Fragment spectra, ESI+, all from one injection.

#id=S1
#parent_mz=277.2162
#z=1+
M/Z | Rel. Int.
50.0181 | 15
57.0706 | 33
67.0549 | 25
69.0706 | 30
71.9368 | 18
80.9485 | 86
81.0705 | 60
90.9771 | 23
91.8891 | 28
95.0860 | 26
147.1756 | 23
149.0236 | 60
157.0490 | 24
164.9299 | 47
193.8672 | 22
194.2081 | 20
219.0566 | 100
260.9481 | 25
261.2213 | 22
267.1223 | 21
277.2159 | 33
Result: Composition C18H29O2+; not identified further. This scan alone may not settle the call. Some main peaks are unassigned, so the spectrum may be mixed. Elutes at 343 s.

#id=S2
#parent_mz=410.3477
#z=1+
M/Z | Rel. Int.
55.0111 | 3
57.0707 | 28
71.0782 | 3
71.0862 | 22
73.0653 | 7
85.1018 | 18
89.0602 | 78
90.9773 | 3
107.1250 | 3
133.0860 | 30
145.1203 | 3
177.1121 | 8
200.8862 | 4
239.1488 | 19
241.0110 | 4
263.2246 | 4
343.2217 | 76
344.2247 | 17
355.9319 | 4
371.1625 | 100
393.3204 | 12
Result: Composition C21H48NO6+; not identified further. Elutes at 344 s.

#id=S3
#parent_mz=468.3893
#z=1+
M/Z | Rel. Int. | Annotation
57.0707 | 52 | C4H9+
69.0706 | 5 | C5H9+
71.0862 | 42 | C5H11+
73.0655 | 3 | 
83.0861 | 4 | 
85.1017 | 34 | C6H13+
87.0447 | 6 | C4H7O2+
89.0602 | 100 | 
90.0636 | 3 | 
97.1016 | 4 | C7H13+
99.1172 | 4 | C7H15+
111.1171 | 5 | C8H15+
113.1328 | 3 | 
117.0912 | 3 | 
133.0860 | 59 | 
134.0893 | 3 | 
177.1122 | 17 | 
195.1226 | 2 | 
221.1381 | 2 | 
239.1487 | 2 | 
257.2474 | 3 | 
283.1750 | 17 | C12H27O7+ (C12H27N lost)
284.1781 | 2 | 
343.2215 | 4 | 
451.3626 | 9 | C24H51O7+ (NH3 lost)
452.3656 | 3 | 
Result: Tentatively Hexaethylene glycol monododecyl ether, CCCCCCCCCCCCOCCOCCOCCOCCOCCOCCO or a related isomer (C24H50O7, [M+NH4]+). Class: Organooxygen compounds. Confidence 0.57. Elutes at 341 s.
Chance of each structure for C24H50O7 [M+NH4]+: Hexaethylene glycol monododecyl ether, CCCCCCCCCCCCOCCOCCOCCOCCOCCOCCO (0.57); none of these (0.43)

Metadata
Species: Homo sapiens
Acquired on: Q Exactive
Study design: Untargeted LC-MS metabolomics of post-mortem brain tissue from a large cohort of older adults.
This injection: material: brain tissue
Study: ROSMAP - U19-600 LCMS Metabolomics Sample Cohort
